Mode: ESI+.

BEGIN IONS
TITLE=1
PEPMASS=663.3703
337.2329 5 C18H34NaO4+
337.2702 5 C19H38NaO3+
485.3549 10
487.3386 100 C28H48NaO5+
488.3420 27
489.2980 6 C32H41O4+
489.3369 4
661.3576 8
663.3692 25 C34H56NaO11+ precursor
END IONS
Ion formula probably C34H56NaO11+. This scan alone may not settle the call. RT 5.9 min.

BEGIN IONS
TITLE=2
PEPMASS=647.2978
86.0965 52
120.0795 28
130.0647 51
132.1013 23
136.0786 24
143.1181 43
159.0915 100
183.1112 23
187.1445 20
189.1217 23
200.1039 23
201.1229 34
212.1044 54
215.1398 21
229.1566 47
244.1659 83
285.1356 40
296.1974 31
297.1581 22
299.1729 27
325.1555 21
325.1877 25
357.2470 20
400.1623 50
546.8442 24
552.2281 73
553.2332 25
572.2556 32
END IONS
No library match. Formula candidates: C32H42F3N6O3S+ 0.45. Fragments with one fitting formula: 159.0915 C10H11N2+, 130.0647 C9H8N+, 86.0965 C5H12N+. Often a marker: 159.0915 (tryptophan immonium), 130.0647 (indole methylene), 86.0965 (leucine or isoleucine immonium); isomers are possible. RT 4.3 min.

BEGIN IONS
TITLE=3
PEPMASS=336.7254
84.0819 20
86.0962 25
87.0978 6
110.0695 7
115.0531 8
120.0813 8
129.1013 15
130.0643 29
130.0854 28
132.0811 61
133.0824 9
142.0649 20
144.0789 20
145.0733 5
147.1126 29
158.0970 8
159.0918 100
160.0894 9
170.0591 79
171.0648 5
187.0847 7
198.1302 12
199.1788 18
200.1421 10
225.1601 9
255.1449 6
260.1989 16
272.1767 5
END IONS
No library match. No formula scored well. Fragments with one fitting formula: 132.0811 C9H10N+, 130.0643 C9H8N+, 86.0962 C5H12N+. Often a marker: 130.0643 (indole methylene), 86.0962 (leucine or isoleucine immonium); isomers are possible. RT 3.8 min.

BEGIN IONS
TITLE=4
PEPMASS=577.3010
95.0860 4
141.0166 5
149.1328 9 C11H17+
151.0756 100 C9H11O2+
152.0809 10
165.0913 4
175.0762 37 C11H11O2+
176.0800 7
177.0901 17 C11H13O2+
191.1069 97 C12H15O2+
192.1102 9
205.1226 43 C13H17O2+
206.1264 8
216.0780 4
217.0861 44 C13H13O3+
217.1231 4
218.0894 4
237.1841 4
247.0976 18 C14H15O4+
263.1991 9 C17H27O2+
264.2062 4
291.0869 20 C15H15O6+
292.0898 5
383.2535 4
401.2681 16 C25H37O4+
402.2696 4
466.2732 11 C29H38O5+•
467.2750 4
END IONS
Ion formula probably C31H45O10+. RT 5.9 min.

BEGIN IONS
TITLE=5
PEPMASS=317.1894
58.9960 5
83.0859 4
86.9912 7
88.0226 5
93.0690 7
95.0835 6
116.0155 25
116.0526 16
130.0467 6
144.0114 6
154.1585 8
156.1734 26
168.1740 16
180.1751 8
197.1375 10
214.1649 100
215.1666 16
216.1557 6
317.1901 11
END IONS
Ion C15H29N2O3S+, likely [M+H]+ of C15H28N2O3S; structure open. RT 5.5 min.

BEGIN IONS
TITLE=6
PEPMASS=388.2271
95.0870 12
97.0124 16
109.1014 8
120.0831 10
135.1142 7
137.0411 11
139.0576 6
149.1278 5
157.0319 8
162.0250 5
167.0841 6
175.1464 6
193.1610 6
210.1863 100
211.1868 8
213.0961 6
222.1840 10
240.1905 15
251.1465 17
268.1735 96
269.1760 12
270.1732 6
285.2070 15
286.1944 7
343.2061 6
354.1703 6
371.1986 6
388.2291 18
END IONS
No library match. Formula candidates: C18H34N3O4S+ 0.58. If right, neutral C18H33N3O4S, [M+H]+. Assuming C18H34N3O4S+: fragment formulas: 371.1986 C18H31N2O4S+, 343.2061 C17H31N2O3S+, 286.1944 C14H28N3OS+, 285.2070 C16H29O4+, 268.1735 C15H26NOS+, 251.1465 C15H23OS+, 222.1840 C14H24NO+, 210.1863 C13H24NO+, 167.0841 C5H15N2O2S+, 157.0319 C7H9O2S+, 149.1278 C6H17N2O2+, 139.0576 C8H11S+, 137.0411 C8H9S+, 109.1014 C8H13+. RT 4.3 min.

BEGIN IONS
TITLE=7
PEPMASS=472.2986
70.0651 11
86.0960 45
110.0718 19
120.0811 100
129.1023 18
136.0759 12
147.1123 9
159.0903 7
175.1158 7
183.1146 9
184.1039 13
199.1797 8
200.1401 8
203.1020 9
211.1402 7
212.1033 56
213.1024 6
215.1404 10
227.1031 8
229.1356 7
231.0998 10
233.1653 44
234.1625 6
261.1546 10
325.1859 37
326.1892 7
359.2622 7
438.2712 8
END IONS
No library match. No formula scored well. Fragments with one fitting formula: 86.0960 C5H12N+, 70.0651 C4H8N+. Often a marker: 86.0960 (leucine or isoleucine immonium); isomers are possible. RT 3.9 min.

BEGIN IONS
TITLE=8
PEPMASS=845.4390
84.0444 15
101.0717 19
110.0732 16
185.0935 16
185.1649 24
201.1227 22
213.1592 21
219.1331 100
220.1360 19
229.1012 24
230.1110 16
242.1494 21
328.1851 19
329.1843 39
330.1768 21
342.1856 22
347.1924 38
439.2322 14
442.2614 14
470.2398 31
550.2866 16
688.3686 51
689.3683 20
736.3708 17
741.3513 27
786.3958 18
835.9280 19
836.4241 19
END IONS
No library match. No formula scored well. Fragments with one fitting formula: 101.0717 C4H9N2O+, 84.0444 C4H6NO+. Often a marker: 84.0444 (glutamate or glutamine fragment); isomers are possible. RT 4.9 min.

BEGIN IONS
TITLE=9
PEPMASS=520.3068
86.0974 6 C5H12N+
110.0715 7
120.0819 9
129.1018 5
133.0618 6 C7H10NaO+
133.1017 6 C10H13+
148.0034 8
173.1292 6
195.0885 5
199.0219 14 C12H7OS+
289.1734 5
319.2416 7
337.2502 20 C22H34NaO+
341.1725 5
342.1776 5
343.1877 100 C19H28NaO4+
344.1928 18
345.1657 22 C18H26NaO5+
346.1726 5
377.2472 9
394.2735 7
456.3094 29
457.3083 7
469.3048 6
470.2891 8
502.2576 8
503.2617 6
520.3051 91 C27H47NNaO5S+ precursor
END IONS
Ion C27H47NNaO5S+, likely [M+Na]+ of C27H47NO5S; structure open. Class: Steroids and steroid derivatives. Another ion of the same compound would help confirm this. RT 4.7 min.

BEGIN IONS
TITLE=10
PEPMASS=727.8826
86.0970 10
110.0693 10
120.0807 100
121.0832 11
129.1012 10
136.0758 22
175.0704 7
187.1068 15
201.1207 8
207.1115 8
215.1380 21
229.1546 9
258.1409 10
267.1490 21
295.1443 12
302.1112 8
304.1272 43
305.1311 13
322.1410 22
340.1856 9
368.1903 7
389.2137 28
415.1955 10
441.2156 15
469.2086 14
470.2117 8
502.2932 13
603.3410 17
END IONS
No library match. No formula scored well. Fragments with one fitting formula: 86.0970 C5H12N+. RT 3.8 min.

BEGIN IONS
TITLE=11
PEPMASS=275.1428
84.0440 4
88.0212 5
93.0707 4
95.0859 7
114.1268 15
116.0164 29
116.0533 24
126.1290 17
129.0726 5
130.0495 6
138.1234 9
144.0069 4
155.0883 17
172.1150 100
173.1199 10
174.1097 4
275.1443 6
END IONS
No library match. Formula candidates: C12H23N2O3S+ 0.69. If right, neutral C12H22N2O3S, [M+H]+. Assuming C12H23N2O3S+: assigned ions: 172.1150 C9H18NS+, 155.0883 C9H15S+, 130.0495 C5H8NO3+, 129.0726 C7H13S+, 116.0533 C5H10NS+, 116.0164 C4H6NOS+, 114.1268 C7H16N+, 95.0859 C7H11+, 93.0707 C7H9+, 88.0212 C3H6NS+, 84.0440 C4H6NO+. RT 4.2 min.

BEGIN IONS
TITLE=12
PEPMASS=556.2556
92.0512 8
95.0854 7 C7H11+
126.0218 14 C2H8NO3S+
136.0780 7
139.1103 19
151.0763 93 C9H11O2+
151.1113 8 C10H15O+
152.0775 13
165.0924 34
177.0934 10 C8H17O2S+
191.1068 41 C12H15O2+
197.0800 58 C10H13O4+
203.1078 15 C13H15O2+
230.1569 100 C12H24NOS+
231.1607 12
242.1544 19 C16H20NO+
243.1628 8
271.1673 10
289.1797 14 C18H25O3+
327.1071 15 C15H19O8+
355.2628 18 C24H35O2+
362.2146 8 C21H32NO2S+
380.2254 55 C21H34NO3S+
381.2257 17
383.1773 8
457.3306 13
504.3134 16
522.3210 10
END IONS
Ion C27H42NO9S+, likely [M+H]+ of C27H41NO9S; structure open. RT 4.7 min.
Structure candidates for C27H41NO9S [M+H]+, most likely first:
- 0.17 CSCCNC(=O)C(C)CCCC1(C)CCc2cc(OC3OC(C(=O)O)C(O)C(O)C3O)c(C)c(C)c2O1 (in silico)
- 0.83 none of these

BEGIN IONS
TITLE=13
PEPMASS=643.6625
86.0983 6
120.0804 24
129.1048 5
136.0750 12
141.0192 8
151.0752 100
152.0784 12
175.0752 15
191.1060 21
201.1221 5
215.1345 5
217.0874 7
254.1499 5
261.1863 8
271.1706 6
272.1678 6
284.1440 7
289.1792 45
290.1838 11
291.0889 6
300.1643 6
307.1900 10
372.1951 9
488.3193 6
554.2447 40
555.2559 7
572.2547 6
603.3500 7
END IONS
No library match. No formula scored well. Fragments with one fitting formula: 141.0192 C6H5O4+. RT 4.4 min.

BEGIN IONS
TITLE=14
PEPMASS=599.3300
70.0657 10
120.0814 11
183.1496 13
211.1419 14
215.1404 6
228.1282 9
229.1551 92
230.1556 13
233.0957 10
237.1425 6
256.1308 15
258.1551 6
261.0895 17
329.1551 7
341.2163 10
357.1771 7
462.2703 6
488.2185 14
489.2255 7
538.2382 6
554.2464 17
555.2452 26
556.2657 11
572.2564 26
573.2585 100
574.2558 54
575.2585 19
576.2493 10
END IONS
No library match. No formula scored well. Fragments with one fitting formula: 70.0657 C4H8N+. RT 4.3 min.

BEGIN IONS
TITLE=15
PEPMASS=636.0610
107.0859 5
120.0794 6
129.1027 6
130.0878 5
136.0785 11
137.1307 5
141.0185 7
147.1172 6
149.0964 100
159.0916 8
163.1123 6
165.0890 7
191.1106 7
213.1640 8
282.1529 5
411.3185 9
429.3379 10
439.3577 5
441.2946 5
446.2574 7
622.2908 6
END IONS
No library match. No formula scored well. Fragments with one fitting formula: 163.1123 C11H15O+, 159.0916 C10H11N2+, 149.0964 C10H13O+, 107.0859 C8H11+. RT 5.7 min.

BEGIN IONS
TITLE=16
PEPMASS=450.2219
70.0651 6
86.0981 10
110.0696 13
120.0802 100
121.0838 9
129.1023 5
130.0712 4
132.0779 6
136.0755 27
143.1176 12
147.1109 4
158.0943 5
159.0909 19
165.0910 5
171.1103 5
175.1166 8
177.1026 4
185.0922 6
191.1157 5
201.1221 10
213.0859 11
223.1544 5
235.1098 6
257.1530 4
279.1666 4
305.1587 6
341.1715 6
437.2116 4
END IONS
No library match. No formula scored well. Fragments with one fitting formula: 159.0909 C10H11N2+, 70.0651 C4H8N+. Often a marker: 159.0909 (tryptophan immonium); isomers are possible. RT 3.9 min.

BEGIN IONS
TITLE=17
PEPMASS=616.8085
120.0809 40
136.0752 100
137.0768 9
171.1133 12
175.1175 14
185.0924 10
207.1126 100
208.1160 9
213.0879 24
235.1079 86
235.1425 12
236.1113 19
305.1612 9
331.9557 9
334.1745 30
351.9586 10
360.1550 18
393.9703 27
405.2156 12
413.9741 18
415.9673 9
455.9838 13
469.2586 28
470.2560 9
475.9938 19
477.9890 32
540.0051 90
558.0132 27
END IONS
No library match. No formula scored well. RT 4.2 min.

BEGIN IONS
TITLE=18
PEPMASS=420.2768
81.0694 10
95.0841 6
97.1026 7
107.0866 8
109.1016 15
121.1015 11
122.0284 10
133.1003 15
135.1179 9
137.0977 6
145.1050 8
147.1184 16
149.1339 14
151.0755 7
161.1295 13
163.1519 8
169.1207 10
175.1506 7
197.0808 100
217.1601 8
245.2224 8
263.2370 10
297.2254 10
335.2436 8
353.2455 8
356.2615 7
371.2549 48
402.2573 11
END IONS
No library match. No formula scored well. Fragments with one fitting formula: 121.1015 C9H13+, 109.1016 C8H13+, 81.0694 C6H9+. RT 5.2 min.

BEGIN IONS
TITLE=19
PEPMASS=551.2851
119.0857 3
149.0947 12
151.0754 100 C9H11O2+
152.0782 10
165.0929 9
175.0753 16 C11H11O2+
177.0893 5
191.1080 32
192.1100 7
193.1608 9
203.1119 3
205.1213 11 C13H17O2+
211.1686 4
217.0847 18 C13H13O3+
219.1409 5
219.1720 3
247.0978 11 C14H15O4+
291.0859 10 C15H15O6+
339.2347 3
358.2464 5
375.2467 3
440.2529 9
441.2578 7
END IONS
Ion formula probably C29H43O10+. Another ion of the same compound would help confirm this. RT 5.6 min.

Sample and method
Sample origin: Mus musculus
MS platform: impact
Preparation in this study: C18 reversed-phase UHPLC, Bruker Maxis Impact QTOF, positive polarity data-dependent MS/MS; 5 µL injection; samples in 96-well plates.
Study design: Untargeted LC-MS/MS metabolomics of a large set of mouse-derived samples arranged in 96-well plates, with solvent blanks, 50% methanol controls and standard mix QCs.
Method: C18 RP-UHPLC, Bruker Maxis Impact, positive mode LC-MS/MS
